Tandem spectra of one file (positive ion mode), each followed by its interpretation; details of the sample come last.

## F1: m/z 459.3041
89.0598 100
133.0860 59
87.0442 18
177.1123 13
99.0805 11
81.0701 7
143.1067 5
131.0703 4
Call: Fragments with one fitting formula: 133.0860 C6H13O3+, 99.0805 C6H11O+, 89.0598 C4H9O2+, 87.0442 C4H7O2+, 81.0701 C6H9+. Commonly read as 133.0860 (polyethylene glycol unit), 89.0598 (polyethylene glycol unit), though other structures fit. No confident formula. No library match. Retention time: 6.1 min.

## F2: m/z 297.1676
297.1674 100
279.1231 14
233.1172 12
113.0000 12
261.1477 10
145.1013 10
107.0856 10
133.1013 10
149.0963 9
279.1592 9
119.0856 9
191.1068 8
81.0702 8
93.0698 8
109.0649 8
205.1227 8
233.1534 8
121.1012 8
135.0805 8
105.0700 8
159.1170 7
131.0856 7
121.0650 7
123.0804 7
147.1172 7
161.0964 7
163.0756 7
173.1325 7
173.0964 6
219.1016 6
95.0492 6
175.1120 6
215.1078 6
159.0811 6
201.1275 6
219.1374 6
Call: Composition C14H26NaO5+; not identified further. Another ion of the same compound would help confirm this. Retention time: 6.2 min.
Fragment ions: 297.1674: C14H26NaO5+ precursor; 219.1374: C14H19O2+; 205.1227: C13H17O2+; 201.1275: C14H17O+; 191.1068: C12H15O2+; 175.1120: C12H15O+; 173.1325: C13H17+; 173.0964: C12H13O+; 163.0756: C10H11O2+; 161.0964: C11H13O+; 159.1170: C12H15+; 159.0811: C11H11O+; 149.0963: C10H13O+; 147.1172: C11H15+; 145.1013: C11H13+; 135.0805: C9H11O+; 133.1013: C10H13+; 131.0856: C10H11+; 123.0804: C8H11O+; 121.1012: C9H13+; 121.0650: C8H9O+; 119.0856: C9H11+; 109.0649: C7H9O+; 107.0856: C8H11+; 105.0700: C8H9+; 95.0492: C6H7O+; 93.0698: C7H9+; 81.0702: C6H9+

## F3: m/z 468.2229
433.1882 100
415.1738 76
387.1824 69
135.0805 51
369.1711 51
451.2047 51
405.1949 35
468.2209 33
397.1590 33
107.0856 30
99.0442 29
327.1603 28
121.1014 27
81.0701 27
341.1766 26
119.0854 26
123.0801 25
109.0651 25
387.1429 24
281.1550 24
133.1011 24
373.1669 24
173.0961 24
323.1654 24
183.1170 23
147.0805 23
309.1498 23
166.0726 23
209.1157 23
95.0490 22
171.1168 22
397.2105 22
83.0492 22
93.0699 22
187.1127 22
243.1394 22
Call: Composition C23H34NO9+; not identified further. Retention time: 6.3 min.

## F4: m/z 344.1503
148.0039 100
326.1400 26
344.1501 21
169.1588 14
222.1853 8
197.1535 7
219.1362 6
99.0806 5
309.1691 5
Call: Ion formula probably C14H27NNaO5S+. Retention time: 6.5 min.
Fragment ions: 344.1501: C14H27NNaO5S+ precursor; 326.1400: C14H25NNaO4S+; 219.1362: C12H20NaO2+; 197.1535: C12H21O2+; 169.1588: C11H21O+; 99.0806: C6H11O+

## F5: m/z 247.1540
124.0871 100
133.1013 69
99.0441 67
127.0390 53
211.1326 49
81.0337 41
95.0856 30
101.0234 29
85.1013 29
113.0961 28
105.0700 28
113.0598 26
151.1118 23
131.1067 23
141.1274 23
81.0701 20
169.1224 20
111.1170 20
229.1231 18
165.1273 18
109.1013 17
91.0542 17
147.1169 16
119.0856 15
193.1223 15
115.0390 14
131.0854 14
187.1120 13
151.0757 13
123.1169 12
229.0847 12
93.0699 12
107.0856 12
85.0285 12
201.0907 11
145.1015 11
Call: C12H23O5+; most likely C12H22O5 as [M+H]+. No structure assigned. Retention time: 6.1 min.
Fragment ions: 211.1326: C12H19O3+; 193.1223: C12H17O2+; 169.1224: C10H17O2+; 165.1273: C11H17O+; 151.1118: C10H15O+; 151.0757: C9H11O2+; 147.1169: C11H15+; 145.1015: C11H13+; 141.1274: C9H17O+; 133.1013: C10H13+; 131.1067: C7H15O2+; 131.0854: C10H11+; 127.0390: C6H7O3+; 123.1169: C9H15+; 119.0856: C9H11+; 115.0390: C5H7O3+; 113.0961: C7H13O+; 113.0598: C6H9O2+; 111.1170: C8H15+; 109.1013: C8H13+; 107.0856: C8H11+; 105.0700: C8H9+; 101.0234: C4H5O3+; 99.0441: C5H7O2+; 95.0856: C7H11+; 93.0699: C7H9+; 91.0542: C7H7+; 85.1013: C6H13+; 85.0285: C4H5O2+; 81.0701: C6H9+; 81.0337: C5H5O+

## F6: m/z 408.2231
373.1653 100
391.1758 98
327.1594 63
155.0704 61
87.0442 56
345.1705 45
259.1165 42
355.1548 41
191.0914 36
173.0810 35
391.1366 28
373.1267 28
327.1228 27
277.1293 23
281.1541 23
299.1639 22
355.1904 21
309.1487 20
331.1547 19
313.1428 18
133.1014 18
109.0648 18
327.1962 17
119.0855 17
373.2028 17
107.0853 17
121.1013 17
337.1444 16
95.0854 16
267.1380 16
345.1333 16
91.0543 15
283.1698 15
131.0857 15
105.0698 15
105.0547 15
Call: Composition C18H34NO9+; not identified further. This scan alone may not settle the call. Some main peaks are unassigned, so the spectrum may be mixed. Retention time: 6.3 min.

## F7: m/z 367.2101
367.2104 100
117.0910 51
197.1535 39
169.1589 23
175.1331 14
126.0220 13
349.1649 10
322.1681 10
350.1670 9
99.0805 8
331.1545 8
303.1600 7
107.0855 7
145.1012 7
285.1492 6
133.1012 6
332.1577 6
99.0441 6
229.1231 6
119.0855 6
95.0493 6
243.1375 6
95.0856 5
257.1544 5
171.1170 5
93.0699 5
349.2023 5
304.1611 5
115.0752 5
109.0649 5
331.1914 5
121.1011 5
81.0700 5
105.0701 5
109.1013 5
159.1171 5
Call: Composition C20H31O6+; not identified further. This scan alone may not settle the call. Retention time: 6.4 min.
Fragment ions: 367.2104: C20H31O6+ precursor; 331.1914: C20H27O4+; 303.1600: C18H23O4+; 285.1492: C18H21O3+; 257.1544: C17H21O2+; 197.1535: C12H21O2+; 175.1331: C9H19O3+; 171.1170: C13H15+; 169.1589: C11H21O+; 159.1171: C12H15+; 145.1012: C11H13+; 133.1012: C10H13+; 121.1011: C9H13+; 119.0855: C9H11+; 117.0910: C6H13O2+; 115.0752: C6H11O2+; 109.1013: C8H13+; 109.0649: C7H9O+; 107.0855: C8H11+; 105.0701: C8H9+; 99.0805: C6H11O+; 99.0441: C5H7O2+; 95.0856: C7H11+; 95.0493: C6H7O+; 93.0699: C7H9+; 81.0700: C6H9+

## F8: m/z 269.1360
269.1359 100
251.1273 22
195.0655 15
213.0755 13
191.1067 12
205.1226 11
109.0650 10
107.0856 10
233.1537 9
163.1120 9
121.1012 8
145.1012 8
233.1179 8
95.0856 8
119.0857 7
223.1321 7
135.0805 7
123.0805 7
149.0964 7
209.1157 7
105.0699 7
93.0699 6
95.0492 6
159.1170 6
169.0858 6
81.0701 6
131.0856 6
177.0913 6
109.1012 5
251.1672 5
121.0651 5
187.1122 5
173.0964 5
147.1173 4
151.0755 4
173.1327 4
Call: C12H22NaO5+; most likely C12H22O5 as [M+Na]+. No structure assigned. This scan alone may not settle the call. Retention time: 6.1 min.
Fragment ions: 269.1359: C12H22NaO5+ precursor; 209.1157: C10H18NaO3+; 191.1067: C12H15O2+; 177.0913: C11H13O2+; 173.0964: C12H13O+; 169.0858: C9H13O3+; 163.1120: C11H15O+; 151.0755: C9H11O2+; 149.0964: C10H13O+; 147.1173: C11H15+; 145.1012: C11H13+; 135.0805: C9H11O+; 131.0856: C10H11+; 123.0805: C8H11O+; 121.1012: C9H13+; 121.0651: C8H9O+; 119.0857: C9H11+; 109.1012: C8H13+; 109.0650: C7H9O+; 107.0856: C8H11+; 105.0699: C8H9+; 95.0856: C7H11+; 95.0492: C6H7O+; 93.0699: C7H9+; 81.0701: C6H9+

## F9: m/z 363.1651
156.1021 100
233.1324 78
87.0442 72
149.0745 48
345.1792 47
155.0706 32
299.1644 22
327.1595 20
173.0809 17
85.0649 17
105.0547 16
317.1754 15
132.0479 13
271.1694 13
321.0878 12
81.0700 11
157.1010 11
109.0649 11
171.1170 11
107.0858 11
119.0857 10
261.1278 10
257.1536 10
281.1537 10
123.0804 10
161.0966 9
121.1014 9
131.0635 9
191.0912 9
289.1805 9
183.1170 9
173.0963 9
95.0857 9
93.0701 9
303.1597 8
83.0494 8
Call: Ion formula probably C16H27O9+. Some main peaks are unassigned, so the spectrum may be mixed. Retention time: 6.4 min.

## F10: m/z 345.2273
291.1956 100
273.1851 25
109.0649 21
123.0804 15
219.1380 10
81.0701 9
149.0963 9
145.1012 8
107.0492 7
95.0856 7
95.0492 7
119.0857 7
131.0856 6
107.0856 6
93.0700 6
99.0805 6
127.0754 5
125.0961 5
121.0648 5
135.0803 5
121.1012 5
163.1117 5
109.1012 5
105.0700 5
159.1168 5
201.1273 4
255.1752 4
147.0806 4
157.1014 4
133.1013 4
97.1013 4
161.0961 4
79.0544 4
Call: [M+H]+ of C18H32O6; a weak lead is delta14-9-PhytoF, CCC(O)C=CC(O)C1CC(O)C(CCCCCCCC(=O)O)O1 or something close to it. Retention time: 6.5 min.
Fragment ions: 291.1956: C18H27O3+; 273.1851: C18H25O2+; 255.1752: C18H23O+; 163.1117: C11H15O+; 161.0961: C11H13O+; 159.1168: C12H15+; 157.1014: C12H13+; 149.0963: C10H13O+; 147.0806: C10H11O+; 145.1012: C11H13+; 135.0803: C9H11O+; 133.1013: C10H13+; 131.0856: C10H11+; 127.0754: C7H11O2+; 125.0961: C8H13O+; 123.0804: C8H11O+; 121.1012: C9H13+; 121.0648: C8H9O+; 119.0857: C9H11+; 109.1012: C8H13+; 109.0649: C7H9O+; 107.0856: C8H11+; 107.0492: C7H7O+; 105.0700: C8H9+; 99.0805: C6H11O+; 97.1013: C7H13+; 95.0856: C7H11+; 95.0492: C6H7O+; 93.0700: C7H9+; 81.0701: C6H9+; 79.0544: C6H7+
Chance of each structure for C18H32O6 [M+H]+: delta14-9-PhytoF, CCC(O)C=CC(O)C1CC(O)C(CCCCCCCC(=O)O)O1: 8%; FA 18:2+4O, CCC(O)C1CC(O)C(C=CC(O)CCCCCCCC(=O)O)O1: 5%; delta14-10-PhytoF, CCC(O)C=CC1OC(C(O)CCCCCCCC(=O)O)CC1O: 4%; something else: 83%

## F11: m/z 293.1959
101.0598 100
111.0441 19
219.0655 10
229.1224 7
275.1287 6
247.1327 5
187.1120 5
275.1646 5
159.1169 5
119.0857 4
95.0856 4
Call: C14H29O6+; most likely C14H28O6 as [M+H]+. No structure assigned. Retention time: 6.4 min.
Fragment ions: 159.1169: C12H15+; 119.0857: C9H11+; 111.0441: C6H7O2+; 101.0598: C5H9O2+; 95.0856: C7H11+

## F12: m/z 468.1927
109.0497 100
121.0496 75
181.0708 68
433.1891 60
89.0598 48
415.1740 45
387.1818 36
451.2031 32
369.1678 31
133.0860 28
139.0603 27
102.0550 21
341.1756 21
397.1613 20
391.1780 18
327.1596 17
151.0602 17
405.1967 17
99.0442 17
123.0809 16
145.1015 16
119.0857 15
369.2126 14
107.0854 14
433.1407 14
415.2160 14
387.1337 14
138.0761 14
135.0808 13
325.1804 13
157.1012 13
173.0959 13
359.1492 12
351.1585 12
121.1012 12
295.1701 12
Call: Fragments with one fitting formula: 157.1012 C12H13+, 151.0602 C5H11O5+, 145.1015 C11H13+, 135.0808 C9H11O+, 133.0860 C6H13O3+, 123.0809 C8H11O+, 121.1012 C9H13+, 121.0496 C4H9O4+, 119.0857 C9H11+, 109.0497 C3H9O4+, 107.0854 C8H11+, 102.0550 C4H8NO2+, 99.0442 C5H7O2+, 89.0598 C4H9O2+. Commonly read as 133.0860 (polyethylene glycol unit), 89.0598 (polyethylene glycol unit), though other structures fit. No confident formula. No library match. Retention time: 6.2 min.

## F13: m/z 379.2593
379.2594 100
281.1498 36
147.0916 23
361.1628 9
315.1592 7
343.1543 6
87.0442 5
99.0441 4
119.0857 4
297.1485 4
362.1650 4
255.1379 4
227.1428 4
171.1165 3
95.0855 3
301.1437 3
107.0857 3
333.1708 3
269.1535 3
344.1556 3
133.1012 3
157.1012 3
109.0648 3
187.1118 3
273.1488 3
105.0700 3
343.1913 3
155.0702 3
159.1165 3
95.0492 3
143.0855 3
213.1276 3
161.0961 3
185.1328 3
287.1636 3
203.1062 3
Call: Fragments with one fitting formula: 171.1165 C13H15+, 159.1165 C12H15+, 157.1012 C12H13+, 155.0702 C8H11O3+, 147.0916 C9H11N2+, 143.0855 C11H11+, 133.1012 C10H13+, 119.0857 C9H11+, 109.0648 C7H9O+, 107.0857 C8H11+, 105.0700 C8H9+, 99.0441 C5H7O2+, 95.0855 C7H11+, 95.0492 C6H7O+, 87.0442 C4H7O2+. Ranked ion formulas (unconfirmed): C21H35N2O4+, score 0.26. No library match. Retention time: 6.3 min.

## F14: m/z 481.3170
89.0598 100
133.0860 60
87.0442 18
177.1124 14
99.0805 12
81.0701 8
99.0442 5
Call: Fragments with one fitting formula: 133.0860 C6H13O3+, 99.0805 C6H11O+, 89.0598 C4H9O2+, 87.0442 C4H7O2+, 81.0701 C6H9+. Commonly read as 133.0860 (polyethylene glycol unit), 89.0598 (polyethylene glycol unit), though other structures fit. Ranked ion formulas (unconfirmed): C27H45O7+, score 0.19. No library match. Retention time: 6.2 min.

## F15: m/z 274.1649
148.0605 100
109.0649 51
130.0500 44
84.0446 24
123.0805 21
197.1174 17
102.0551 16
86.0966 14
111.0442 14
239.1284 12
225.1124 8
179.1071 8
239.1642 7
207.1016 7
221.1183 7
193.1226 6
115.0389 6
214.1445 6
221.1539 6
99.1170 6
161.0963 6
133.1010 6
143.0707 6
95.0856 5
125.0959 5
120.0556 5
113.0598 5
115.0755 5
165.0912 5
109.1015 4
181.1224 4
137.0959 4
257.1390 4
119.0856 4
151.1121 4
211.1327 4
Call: [M+H]+ of C13H23NO5; probably Glu-C8:0, CCCCCCCC(=O)NC(CCC(=O)O)C(=O)O or a near isomer. Likely class: Carboxylic acids and derivatives. Retention time: 6.2 min.
Fragment ions: 257.1390: C13H21O5+; 239.1284: C13H19O4+; 225.1124: C12H17O4+; 221.1183: C13H17O3+; 214.1445: C11H20NO3+; 211.1327: C12H19O3+; 207.1016: C12H15O3+; 197.1174: C11H17O3+; 193.1226: C12H17O2+; 181.1224: C11H17O2+; 179.1071: C11H15O2+; 165.0912: C10H13O2+; 161.0963: C11H13O+; 151.1121: C10H15O+; 148.0605: C5H10NO4+; 143.0707: C7H11O3+; 137.0959: C9H13O+; 133.1010: C10H13+; 130.0500: C5H8NO3+; 125.0959: C8H13O+; 123.0805: C8H11O+; 119.0856: C9H11+; 115.0755: C6H11O2+; 115.0389: C5H7O3+; 113.0598: C6H9O2+; 111.0442: C6H7O2+; 109.1015: C8H13+; 109.0649: C7H9O+; 102.0551: C4H8NO2+; 99.1170: C7H15+; 95.0856: C7H11+; 86.0966: C5H12N+; 84.0446: C4H6NO+
Chance of each structure for C13H23NO5 [M+H]+: Glu-C8:0, CCCCCCCC(=O)NC(CCC(=O)O)C(=O)O: 20%; 2-(2-propylpentanoylamino)pentanedioic acid, CCCC(CCC)C(=O)NC(CCC(=O)O)C(=O)O: 19%; 2-(2-ethylhexanoylamino)pentanedioic acid, CCCCC(CC)C(=O)NC(CCC(=O)O)C(=O)O: 5%; something else: 56%

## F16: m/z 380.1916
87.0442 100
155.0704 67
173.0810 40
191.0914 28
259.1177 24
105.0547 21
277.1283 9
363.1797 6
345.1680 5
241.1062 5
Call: [M+NH4]+ of C16H26O9, probably CC(O)CC(=O)OC(C)CC(=O)OC(C)CC(=O)OC(C)CC(=O)O. Likely class: Carboxylic acids and derivatives. Retention time: 6.2 min.
Fragment ions: 277.1283: C12H21O7+; 259.1177: C12H19O6+; 191.0914: C8H15O5+; 173.0810: C8H13O4+; 155.0704: C8H11O3+; 105.0547: C4H9O3+; 87.0442: C4H7O2+
Chance of each structure for C16H26O9 [M+NH4]+: CC(O)CC(=O)OC(C)CC(=O)OC(C)CC(=O)OC(C)CC(=O)O: 71%; something else: 29%

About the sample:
Source given for the study: environmental samples
Mass spectrometer: Q Exactive
Study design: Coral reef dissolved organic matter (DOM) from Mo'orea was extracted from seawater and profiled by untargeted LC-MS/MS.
Setting: coral reef, Mo'orea
Method: Q Exactive LC-MS/MS, PPL extract
Material: seawater DOM (PPL extract)
Data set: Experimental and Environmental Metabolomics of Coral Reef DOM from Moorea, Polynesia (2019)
